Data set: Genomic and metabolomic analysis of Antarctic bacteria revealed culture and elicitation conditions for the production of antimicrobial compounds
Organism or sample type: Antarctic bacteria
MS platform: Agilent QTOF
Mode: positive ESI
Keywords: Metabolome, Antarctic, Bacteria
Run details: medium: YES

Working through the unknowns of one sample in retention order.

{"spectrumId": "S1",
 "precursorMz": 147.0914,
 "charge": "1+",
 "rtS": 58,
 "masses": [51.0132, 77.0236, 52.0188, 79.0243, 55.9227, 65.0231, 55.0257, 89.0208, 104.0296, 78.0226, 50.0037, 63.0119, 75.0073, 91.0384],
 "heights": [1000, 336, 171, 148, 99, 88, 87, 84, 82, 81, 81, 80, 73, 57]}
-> Best ion formula, uncertain: C9H11N2+. This ion alone may not settle the call. Much of the strong signal is not assigned to this ion.

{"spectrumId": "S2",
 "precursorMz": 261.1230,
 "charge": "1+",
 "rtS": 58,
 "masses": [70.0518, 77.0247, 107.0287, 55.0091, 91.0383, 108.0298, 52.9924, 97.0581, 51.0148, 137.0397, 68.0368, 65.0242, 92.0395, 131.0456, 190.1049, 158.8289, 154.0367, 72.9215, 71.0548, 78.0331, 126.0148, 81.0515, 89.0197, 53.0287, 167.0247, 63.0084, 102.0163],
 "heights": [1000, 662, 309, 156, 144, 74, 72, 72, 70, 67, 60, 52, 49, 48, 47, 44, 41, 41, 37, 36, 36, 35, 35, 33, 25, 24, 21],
 "ann": ["", "C2H5O3+", "", "", "C3H7O3+", "", "", "", "", "", "", "CH5O3+", "", "C4H7N2O3+", "", "", "", "", "", "", "", "", "", "", "", "", ""]}
-> Tentatively cyclo(tyrosyl-prolyl), O=C1NC(Cc2ccc(O)cc2)C(=O)N2CCCC12 or a related isomer (C14H16N2O3, [M+H]+). Class: Carboxylic acids and derivatives. This scan alone may not settle the call.
Ranked candidates for C14H16N2O3 [M+H]+: cyclo(tyrosyl-prolyl), O=C1NC(Cc2ccc(O)cc2)C(=O)N2CCCC12 0.67; not listed 0.33

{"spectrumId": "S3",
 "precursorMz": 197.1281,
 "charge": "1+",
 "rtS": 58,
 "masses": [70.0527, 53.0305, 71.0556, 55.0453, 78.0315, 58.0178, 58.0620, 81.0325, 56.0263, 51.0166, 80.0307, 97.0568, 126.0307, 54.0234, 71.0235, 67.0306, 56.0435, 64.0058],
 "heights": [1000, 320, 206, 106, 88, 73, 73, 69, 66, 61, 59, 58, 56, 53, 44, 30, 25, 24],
 "ann": ["", "", "", "", "", "", "", "C5H5O+", "", "", "", "", "", "", "C2H3N2O+", "", "", ""]}
-> Best ion formula, uncertain: C10H17N2O2+. Class: Carboxylic acids and derivatives. This scan alone may not settle the call.
Ranked candidates for C10H16N2O2 [M+H]+: 2-(pyrrolidine-1-carbonyl)pyrrolidine-1-carbaldehyde, O=CN1CCCC1C(=O)N1CCCC1 0.13; not listed 0.87

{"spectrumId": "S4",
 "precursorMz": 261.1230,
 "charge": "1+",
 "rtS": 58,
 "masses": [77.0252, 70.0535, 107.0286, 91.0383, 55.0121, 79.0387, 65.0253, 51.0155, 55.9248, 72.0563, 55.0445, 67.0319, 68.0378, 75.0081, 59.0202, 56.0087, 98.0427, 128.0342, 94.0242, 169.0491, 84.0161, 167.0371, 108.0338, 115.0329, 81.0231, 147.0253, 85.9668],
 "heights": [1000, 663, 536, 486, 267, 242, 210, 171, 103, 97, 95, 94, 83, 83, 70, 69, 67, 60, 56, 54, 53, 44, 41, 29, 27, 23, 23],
 "ann": ["", "", "", "C3H7O3+", "", "C2H7O3+", "", "", "", "", "", "", "", "C2H3O3+", "", "", "", "C5H6NO3+", "", "", "", "", "", "", "", "", ""]}
-> C14H17N2O3+; most likely C14H16N2O3 as [M+H]+. No structure assigned. This scan alone may not settle the call.

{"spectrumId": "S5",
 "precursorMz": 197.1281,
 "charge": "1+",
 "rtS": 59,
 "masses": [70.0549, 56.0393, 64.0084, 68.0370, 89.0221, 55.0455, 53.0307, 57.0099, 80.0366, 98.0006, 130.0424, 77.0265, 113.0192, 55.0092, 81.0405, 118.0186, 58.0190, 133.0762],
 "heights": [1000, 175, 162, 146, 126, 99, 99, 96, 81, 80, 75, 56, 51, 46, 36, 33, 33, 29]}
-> Best ion formula, uncertain: C10H17N2O2+. This scan alone may not settle the call. Much of the strong signal is not assigned to this ion.

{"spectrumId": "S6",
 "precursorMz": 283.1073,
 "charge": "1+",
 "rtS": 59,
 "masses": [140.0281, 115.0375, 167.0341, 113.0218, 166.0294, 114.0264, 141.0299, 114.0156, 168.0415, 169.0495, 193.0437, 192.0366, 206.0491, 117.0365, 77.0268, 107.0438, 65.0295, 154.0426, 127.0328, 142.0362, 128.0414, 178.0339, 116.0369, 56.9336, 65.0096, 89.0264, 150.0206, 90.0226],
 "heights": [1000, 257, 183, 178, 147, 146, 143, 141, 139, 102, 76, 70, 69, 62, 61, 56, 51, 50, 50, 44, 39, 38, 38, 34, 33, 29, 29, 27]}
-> Composition C16H15N2O3+; not identified further. This scan alone may not settle the call. Much of the strong signal is not assigned to this ion.

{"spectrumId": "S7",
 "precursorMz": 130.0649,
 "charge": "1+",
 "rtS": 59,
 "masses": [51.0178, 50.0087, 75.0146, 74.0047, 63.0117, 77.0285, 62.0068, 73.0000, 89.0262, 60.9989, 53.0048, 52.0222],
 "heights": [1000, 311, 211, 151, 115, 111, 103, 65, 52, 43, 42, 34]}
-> Best ion formula, uncertain: C9H8N+. Much of the strong signal is not assigned to this ion.

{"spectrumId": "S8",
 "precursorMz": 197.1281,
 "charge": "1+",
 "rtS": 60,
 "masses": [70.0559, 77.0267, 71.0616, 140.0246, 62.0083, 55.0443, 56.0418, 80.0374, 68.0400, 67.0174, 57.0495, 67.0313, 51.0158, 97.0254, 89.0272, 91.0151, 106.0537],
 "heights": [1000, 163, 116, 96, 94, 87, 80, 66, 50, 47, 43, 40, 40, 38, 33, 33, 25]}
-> Best ion formula, uncertain: C10H17N2O2+. This scan alone may not settle the call. Much of the strong signal is not assigned to this ion.
